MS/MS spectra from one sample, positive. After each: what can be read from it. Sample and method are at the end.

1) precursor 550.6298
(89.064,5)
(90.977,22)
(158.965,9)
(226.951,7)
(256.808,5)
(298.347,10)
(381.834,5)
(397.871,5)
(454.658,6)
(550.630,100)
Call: Reads as inorganic or metal-containing ion. Confidence 0.65. Retention 707 s.

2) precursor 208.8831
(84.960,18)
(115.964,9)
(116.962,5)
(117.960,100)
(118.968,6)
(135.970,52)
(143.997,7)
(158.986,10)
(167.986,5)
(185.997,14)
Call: Reads as inorganic or metal-containing ion. Confidence 0.80. Retention 719 s.

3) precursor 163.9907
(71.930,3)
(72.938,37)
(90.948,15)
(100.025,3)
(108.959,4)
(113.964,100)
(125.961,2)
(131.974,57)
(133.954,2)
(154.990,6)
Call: Reads as inorganic or metal-containing ion. Confidence 0.80. Retention 374 s.

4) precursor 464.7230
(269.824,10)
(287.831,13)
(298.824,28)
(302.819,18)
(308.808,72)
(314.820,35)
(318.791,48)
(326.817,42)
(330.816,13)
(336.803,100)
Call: Reads as inorganic or metal-containing ion. Confidence 0.80. Retention 716 s.

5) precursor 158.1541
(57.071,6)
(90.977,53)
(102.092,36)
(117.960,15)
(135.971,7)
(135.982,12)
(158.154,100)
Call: C9H20NO+; most likely C9H19NO as [M+H]+. No structure assigned. Retention 554 s.

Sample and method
MS platform: Q Exactive
Study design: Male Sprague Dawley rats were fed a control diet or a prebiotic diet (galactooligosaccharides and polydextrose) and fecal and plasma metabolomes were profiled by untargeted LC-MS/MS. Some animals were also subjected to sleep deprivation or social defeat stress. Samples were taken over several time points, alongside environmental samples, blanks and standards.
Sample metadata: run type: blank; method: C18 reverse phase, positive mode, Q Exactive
Dataset: ONR Primary - Stool and Plasma
